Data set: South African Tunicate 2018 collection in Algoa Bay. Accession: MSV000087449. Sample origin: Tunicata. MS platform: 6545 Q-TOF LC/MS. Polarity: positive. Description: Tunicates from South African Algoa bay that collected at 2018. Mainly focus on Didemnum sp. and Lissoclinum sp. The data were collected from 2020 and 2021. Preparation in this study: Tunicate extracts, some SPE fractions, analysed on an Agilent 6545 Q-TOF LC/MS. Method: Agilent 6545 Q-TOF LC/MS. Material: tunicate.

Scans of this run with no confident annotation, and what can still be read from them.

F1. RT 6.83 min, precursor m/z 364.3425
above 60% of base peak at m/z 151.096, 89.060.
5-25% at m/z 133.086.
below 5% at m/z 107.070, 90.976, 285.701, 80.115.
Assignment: Tentatively 2-[2-(2-tetradecoxyethoxy)ethoxy]ethanol, CCCCCCCCCCCCCCOCCOCCOCCO or a related isomer (C20H42O4, [M+NH4]+).
Chance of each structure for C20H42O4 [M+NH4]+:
2-[2-(2-tetradecoxyethoxy)ethoxy]ethanol, CCCCCCCCCCCCCCOCCOCCOCCO 60%
none of these 40%
Peak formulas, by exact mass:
151.096 = C6H15O4+
107.070 = C4H11O3+

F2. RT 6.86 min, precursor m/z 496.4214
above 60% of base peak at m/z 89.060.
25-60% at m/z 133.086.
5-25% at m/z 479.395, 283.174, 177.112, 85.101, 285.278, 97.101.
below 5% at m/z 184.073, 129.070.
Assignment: Tentatively 3,6,9,12,15,18-Hexaoxadotriacontan-1-ol, CCCCCCCCCCCCCCOCCOCCOCCOCCOCCOCCO or a related isomer (C26H54O7, [M+NH4]+). Class: Organooxygen compounds.
Chance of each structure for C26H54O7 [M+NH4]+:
3,6,9,12,15,18-Hexaoxadotriacontan-1-ol, CCCCCCCCCCCCCCOCCOCCOCCOCCOCCOCCO 59%
none of these 41%
Peak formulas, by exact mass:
479.395 = C26H55O7+ loss of NH3
283.174 = C12H27O7+
97.101 = C7H13+
85.101 = C6H13+

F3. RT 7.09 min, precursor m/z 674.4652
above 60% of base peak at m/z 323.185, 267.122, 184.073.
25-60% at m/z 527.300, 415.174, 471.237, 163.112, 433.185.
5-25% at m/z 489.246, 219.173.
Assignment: Fragments with one fitting formula: 163.112 C11H15O+. Tentative formulas, best first: C39H64NO8+ 0.15.

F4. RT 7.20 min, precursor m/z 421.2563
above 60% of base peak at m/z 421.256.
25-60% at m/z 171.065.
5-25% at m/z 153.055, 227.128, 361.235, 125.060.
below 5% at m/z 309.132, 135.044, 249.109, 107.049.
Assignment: Ion C22H38NaO6+, likely [M+Na]+ of C22H38O6; structure open.
Peak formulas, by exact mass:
421.256 = precursor
361.235 = C20H34NaO4+ loss of C2H4O2
309.132 = C14H22NaO6+
249.109 = C12H18NaO4+
227.128 = C12H19O4+
171.065 = C8H11O4+
153.055 = C8H9O3+
135.044 = C8H7O2+
125.060 = C7H9O2+

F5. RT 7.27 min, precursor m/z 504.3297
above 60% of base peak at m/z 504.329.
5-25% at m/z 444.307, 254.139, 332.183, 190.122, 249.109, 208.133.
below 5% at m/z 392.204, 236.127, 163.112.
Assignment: Ion formula probably C27H47NNaO6+.
Peak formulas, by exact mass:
504.329 = precursor
444.307 = C25H43NNaO4+ loss of C2H4O2
392.204 = C19H31NNaO6+
332.183 = C17H27NNaO4+
254.139 = C13H20NO4+
249.109 = C12H18NaO4+
208.133 = C12H18NO2+
190.122 = C12H16NO+
163.112 = C11H15O+

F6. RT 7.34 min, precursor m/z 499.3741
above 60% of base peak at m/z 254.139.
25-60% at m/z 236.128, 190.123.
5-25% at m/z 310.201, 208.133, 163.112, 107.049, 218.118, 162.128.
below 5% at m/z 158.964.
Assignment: Ion formula probably C27H51N2O6+.
Peak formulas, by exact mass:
310.201 = C17H28NO4+
254.139 = C13H20NO4+
236.128 = C13H18NO3+
218.118 = C13H16NO2+
208.133 = C12H18NO2+
190.123 = C12H16NO+
163.112 = C11H15O+
162.128 = C11H16N+
107.049 = C7H7O+

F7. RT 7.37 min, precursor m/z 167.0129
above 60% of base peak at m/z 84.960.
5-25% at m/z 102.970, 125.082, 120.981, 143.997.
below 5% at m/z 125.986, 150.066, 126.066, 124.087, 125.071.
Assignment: Likely inorganic or metal-containing ion.

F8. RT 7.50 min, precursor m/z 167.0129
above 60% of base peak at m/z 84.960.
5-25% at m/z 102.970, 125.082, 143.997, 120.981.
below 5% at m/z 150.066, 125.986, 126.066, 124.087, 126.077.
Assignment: Likely inorganic or metal-containing ion.

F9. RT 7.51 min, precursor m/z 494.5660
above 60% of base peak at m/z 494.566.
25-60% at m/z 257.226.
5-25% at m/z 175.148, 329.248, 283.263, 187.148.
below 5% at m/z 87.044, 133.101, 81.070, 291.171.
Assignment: Fragments with one fitting formula: 133.101 C10H13+, 87.044 C4H7O2+, 81.070 C6H9+.

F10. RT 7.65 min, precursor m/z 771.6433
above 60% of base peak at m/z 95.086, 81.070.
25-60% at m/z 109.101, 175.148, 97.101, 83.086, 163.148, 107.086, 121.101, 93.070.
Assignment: Fragments with one fitting formula: 163.148 C12H19+, 121.101 C9H13+, 109.101 C8H13+, 107.086 C8H11+, 97.101 C7H13+, 95.086 C7H11+, 93.070 C7H9+, 83.086 C6H11+, 81.070 C6H9+.

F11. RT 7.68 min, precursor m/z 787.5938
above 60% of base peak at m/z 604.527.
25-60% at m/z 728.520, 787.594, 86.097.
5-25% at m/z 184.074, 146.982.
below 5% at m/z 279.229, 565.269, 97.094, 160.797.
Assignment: Neutral losses: C3H9N to 728.520. Fragments with one fitting formula: 86.097 C5H12N+.

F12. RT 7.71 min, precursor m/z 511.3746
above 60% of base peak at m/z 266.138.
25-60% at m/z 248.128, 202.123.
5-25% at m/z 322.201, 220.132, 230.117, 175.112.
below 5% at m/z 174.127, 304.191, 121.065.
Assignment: Tentative formulas, best first: C28H51N2O6+ 0.78. If C28H51N2O6+: main product ions: 322.201 C18H28NO4+, 266.138 C14H20NO4+, 248.128 C14H18NO3+, 230.117 C14H16NO2+, 220.132 C13H18NO2+, 202.123 C13H16NO+, 175.112 C12H15O+, 174.127 C12H16N+.

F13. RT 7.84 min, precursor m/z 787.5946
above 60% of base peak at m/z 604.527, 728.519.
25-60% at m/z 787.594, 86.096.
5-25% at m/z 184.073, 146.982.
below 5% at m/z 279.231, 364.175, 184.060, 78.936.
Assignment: Neutral losses: C3H9N to 728.519. Fragments with one fitting formula: 86.096 C5H12N+.

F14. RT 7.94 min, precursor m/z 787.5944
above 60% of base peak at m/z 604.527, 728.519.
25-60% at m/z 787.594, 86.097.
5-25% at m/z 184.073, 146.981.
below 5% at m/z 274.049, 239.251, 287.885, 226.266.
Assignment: Neutral losses: C3H9N to 728.519. Fragments with one fitting formula: 86.097 C5H12N+.

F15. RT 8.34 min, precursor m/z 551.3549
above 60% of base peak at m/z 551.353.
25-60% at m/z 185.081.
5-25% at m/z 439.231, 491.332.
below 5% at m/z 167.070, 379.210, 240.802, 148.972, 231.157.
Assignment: Ion C29H52NaO8+, likely [M+Na]+ of C29H52O8; structure open.
Peak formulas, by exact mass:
551.353 = precursor
491.332 = C27H48NaO6+ loss of C2H4O2
439.231 = C21H36NaO8+
379.210 = C19H32NaO6+
185.081 = C9H13O4+
167.070 = C9H11O3+
148.972 = C3HO7+

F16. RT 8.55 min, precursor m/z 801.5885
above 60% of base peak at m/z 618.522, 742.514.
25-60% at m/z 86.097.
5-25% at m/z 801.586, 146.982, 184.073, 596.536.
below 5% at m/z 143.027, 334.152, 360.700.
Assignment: Neutral losses: C3H9N to 742.514. Fragments with one fitting formula: 86.097 C5H12N+.

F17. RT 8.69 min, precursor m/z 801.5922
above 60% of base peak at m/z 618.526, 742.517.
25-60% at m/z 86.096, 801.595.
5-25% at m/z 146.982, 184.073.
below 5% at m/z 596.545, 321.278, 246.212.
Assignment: Neutral losses: C3H9N to 742.517. Fragments with one fitting formula: 86.096 C5H12N+.

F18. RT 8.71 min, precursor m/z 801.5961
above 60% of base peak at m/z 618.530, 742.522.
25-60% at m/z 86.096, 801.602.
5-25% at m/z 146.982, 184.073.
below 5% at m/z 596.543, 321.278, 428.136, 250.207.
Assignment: Neutral losses: C3H9N to 742.522. Fragments with one fitting formula: 86.096 C5H12N+.

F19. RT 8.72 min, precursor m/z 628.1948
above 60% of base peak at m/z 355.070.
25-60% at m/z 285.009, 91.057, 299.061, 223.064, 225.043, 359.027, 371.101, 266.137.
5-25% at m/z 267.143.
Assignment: Likely siloxane background ion.

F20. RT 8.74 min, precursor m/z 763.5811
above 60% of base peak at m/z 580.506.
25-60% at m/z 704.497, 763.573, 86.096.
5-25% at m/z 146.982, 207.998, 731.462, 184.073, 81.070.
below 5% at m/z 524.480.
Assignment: Fragments with one fitting formula: 86.096 C5H12N+, 81.070 C6H9+.

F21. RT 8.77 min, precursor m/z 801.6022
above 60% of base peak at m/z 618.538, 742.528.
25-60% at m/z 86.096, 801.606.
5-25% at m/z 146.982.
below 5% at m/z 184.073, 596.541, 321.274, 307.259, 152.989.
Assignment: Neutral losses: C3H9N to 742.528. Fragments with one fitting formula: 86.096 C5H12N+.

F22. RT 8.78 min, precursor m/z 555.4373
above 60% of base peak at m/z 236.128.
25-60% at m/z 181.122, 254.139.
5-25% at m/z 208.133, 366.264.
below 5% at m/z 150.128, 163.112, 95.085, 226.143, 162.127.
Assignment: Tentative formulas, best first: C31H59N2O6+ 0.81. If C31H59N2O6+: fragments: 366.264 C21H36NO4+, 254.139 C13H20NO4+, 236.128 C13H18NO3+, 208.133 C12H18NO2+, 181.122 C11H17O2+.

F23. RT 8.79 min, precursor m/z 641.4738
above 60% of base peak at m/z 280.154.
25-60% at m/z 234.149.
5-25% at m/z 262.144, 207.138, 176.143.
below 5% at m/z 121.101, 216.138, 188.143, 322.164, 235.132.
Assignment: Ion formula probably C35H65N2O8+.
Peak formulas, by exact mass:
280.154 = C15H22NO4+
262.144 = C15H20NO3+
234.149 = C14H20NO2+
216.138 = C14H18NO+
207.138 = C13H19O2+
176.143 = C12H18N+
121.101 = C9H13+

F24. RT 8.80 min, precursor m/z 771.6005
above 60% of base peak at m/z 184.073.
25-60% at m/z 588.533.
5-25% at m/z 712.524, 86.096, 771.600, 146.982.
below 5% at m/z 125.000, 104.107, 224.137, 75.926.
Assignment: Ion formula probably C41H85N2NaO7P+.
Peak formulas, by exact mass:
771.600 = precursor
712.524 = C38H76NNaO7P+ loss of C3H9N
146.982 = C2H5NaO4P+
86.096 = C5H12N+

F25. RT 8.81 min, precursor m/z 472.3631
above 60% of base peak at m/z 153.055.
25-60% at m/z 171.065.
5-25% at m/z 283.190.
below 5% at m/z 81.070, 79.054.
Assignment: Ion formula probably C26H50NO6+.
Peak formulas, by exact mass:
283.190 = C16H27O4+
171.065 = C8H11O4+
153.055 = C8H9O3+

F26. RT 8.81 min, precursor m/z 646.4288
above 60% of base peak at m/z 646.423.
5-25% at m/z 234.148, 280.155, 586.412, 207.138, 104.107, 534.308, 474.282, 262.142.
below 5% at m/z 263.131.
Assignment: Fragments with one fitting formula: 104.107 C5H14NO+. Commonly read as 104.107 (choline), though other structures fit. Tentative formulas, best first: C35H61NNaO8+ 0.33.

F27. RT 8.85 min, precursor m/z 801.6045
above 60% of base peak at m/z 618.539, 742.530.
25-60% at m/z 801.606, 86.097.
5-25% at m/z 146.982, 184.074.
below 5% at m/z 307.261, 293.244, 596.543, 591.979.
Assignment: Neutral losses: C3H9N to 742.530. Fragments with one fitting formula: 86.097 C5H12N+.

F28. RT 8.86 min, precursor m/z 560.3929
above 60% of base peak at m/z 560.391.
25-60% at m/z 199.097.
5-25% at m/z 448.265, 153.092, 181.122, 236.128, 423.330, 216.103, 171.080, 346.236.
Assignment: Ion formula probably C31H55NNaO6+. This ion alone may not settle the call.
Peak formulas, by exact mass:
560.391 = precursor
448.265 = C23H39NNaO6+
236.128 = C13H18NO3+
199.097 = C10H15O4+
181.122 = C11H17O2+
171.080 = C12H11O+
153.092 = C9H13O2+

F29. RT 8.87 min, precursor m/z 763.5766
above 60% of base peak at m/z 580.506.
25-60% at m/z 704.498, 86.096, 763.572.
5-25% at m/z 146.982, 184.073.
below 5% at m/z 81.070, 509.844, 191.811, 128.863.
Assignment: A weak lead: SM 37:3;O2, C42H81N2O6P, [M+Na]+. This scan alone may not settle the call.
Peak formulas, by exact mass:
763.572 = precursor
704.498 = C39H72NNaO6P+ loss of C3H9N
146.982 = C2H5NaO4P+
86.096 = C5H12N+
81.070 = C6H9+

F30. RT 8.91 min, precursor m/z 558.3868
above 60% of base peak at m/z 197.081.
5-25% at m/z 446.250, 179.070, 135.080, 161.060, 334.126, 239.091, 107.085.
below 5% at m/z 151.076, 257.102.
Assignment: Fragments with one fitting formula: 135.080 C9H11O+, 107.085 C8H11+.

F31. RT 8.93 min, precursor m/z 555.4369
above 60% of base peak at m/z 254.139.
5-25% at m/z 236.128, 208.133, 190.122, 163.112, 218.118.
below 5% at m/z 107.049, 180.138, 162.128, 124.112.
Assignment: Ion formula probably C31H59N2O6+.
Peak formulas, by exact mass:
254.139 = C13H20NO4+
236.128 = C13H18NO3+
218.118 = C13H16NO2+
208.133 = C12H18NO2+
190.122 = C12H16NO+
163.112 = C11H15O+
107.049 = C7H7O+

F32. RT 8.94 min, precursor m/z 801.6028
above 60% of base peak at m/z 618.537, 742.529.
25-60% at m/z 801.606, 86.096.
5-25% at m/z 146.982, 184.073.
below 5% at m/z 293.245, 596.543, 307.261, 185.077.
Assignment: Neutral losses: C3H9N to 742.529. Fragments with one fitting formula: 86.096 C5H12N+.

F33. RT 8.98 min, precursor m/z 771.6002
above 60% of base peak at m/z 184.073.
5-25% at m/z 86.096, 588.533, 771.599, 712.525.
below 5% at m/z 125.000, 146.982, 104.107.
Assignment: Ion formula probably C41H85N2NaO7P+.
Peak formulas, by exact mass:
771.599 = precursor
712.525 = C38H76NNaO7P+ loss of C3H9N
146.982 = C2H5NaO4P+
86.096 = C5H12N+

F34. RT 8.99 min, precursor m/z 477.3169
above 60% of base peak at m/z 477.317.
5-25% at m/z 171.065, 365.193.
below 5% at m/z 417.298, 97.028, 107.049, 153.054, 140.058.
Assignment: Ion C26H46NaO6+, likely [M+Na]+ of C26H46O6; structure open.
Chance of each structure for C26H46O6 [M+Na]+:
CCCCC(CC)COC(=O)C1CCC(OC(C)=O)CC1C(=O)OCC(CC)CCCC (in silico) 6%
CCCCC(CC)COC(=O)C1CC(OC(C)=O)CC(C(=O)OCC(CC)CCCC)C1 (in silico) 4%
none of these 90%
Peak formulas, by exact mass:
477.317 = precursor
417.298 = C24H42NaO4+ loss of C2H4O2
365.193 = C18H30NaO6+
171.065 = C8H11O4+
153.054 = C8H9O3+
107.049 = C7H7O+
97.028 = C5H5O2+
